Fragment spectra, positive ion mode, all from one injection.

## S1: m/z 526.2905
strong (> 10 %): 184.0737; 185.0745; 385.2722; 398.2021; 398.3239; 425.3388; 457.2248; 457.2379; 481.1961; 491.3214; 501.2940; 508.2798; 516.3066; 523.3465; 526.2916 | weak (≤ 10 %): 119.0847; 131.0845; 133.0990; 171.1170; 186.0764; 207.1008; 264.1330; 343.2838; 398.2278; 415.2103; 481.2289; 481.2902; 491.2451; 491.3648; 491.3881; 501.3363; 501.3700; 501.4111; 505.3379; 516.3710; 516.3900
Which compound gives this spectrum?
Composition C27H45NO7P+; not identified further. This scan alone may not settle the call. tR 1.3 min.

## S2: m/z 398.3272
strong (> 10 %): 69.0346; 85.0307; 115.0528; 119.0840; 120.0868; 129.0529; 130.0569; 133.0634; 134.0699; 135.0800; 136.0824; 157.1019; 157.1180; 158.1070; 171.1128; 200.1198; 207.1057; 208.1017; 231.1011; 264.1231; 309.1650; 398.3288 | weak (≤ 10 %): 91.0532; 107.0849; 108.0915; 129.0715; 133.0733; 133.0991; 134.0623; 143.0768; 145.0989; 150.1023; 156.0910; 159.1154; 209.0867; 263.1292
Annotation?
By mass alone: 157.1019 C12H13+, 107.0849 C8H11+. No confident formula. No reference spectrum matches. tR 1.3 min.

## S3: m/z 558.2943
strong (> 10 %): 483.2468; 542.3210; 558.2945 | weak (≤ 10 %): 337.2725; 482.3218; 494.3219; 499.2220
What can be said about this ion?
Composition C26H50KNO7P+; not identified further. Another ion of the same compound would help confirm this. tR 1.3 min.

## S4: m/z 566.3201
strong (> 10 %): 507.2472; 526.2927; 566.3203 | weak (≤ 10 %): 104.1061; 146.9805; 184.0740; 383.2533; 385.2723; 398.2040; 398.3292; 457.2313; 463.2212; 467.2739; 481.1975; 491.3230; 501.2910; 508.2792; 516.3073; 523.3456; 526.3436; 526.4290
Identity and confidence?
Likely formula C28H50NO7P ([M+Na]+, ion C28H50NNaO7P+). tR 1.3 min.
Fragment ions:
  104.1061 = C5H14NO+
  146.9805 = C2H5NaO4P+
  398.2040 = C18H34NNaO5P+
  501.2910 = C24H47NaO7P+
  507.2472 = C25H41NaO7P+
  566.3203 = precursor

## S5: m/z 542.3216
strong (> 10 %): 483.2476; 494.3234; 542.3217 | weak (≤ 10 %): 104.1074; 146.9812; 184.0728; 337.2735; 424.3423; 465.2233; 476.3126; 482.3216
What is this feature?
Likely formula C26H50NO7P ([M+Na]+, ion C26H50NNaO7P+). tR 1.3 min.
Fragment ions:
  104.1074 = C5H14NO+
  146.9812 = C2H5NaO4P+
  337.2735 = C21H37O3+
  424.3423 = C25H46NO4+
  482.3216 = C23H49NO7P+
  483.2476 = C23H41NaO7P+
  542.3217 = precursor

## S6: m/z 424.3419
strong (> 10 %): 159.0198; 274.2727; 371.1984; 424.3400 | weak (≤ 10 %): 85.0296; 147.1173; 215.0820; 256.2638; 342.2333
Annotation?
Best ion formula, uncertain: C25H46NO4+. Likely class: Fatty Acyls. tR 1.3 min.
Fragment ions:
  256.2638 = C16H34NO+
  274.2727 = C16H36NO2+
  424.3400 = precursor

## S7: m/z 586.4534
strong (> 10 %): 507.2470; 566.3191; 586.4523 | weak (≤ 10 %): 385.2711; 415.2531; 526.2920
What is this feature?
Best ion formula, uncertain: C29H64NO10+. This scan alone may not settle the call. Much of the strong signal is not assigned to this ion. tR 1.3 min.

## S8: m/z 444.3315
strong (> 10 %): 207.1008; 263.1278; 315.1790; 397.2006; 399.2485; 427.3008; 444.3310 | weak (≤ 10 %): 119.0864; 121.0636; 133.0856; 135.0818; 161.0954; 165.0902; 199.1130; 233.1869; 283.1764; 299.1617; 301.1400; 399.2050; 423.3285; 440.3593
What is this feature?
Best ion formula, uncertain: C24H46NO6+. This scan alone may not settle the call. Much of the strong signal is not assigned to this ion. tR 1.2 min.

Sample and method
Run type: pooled QC
Dataset: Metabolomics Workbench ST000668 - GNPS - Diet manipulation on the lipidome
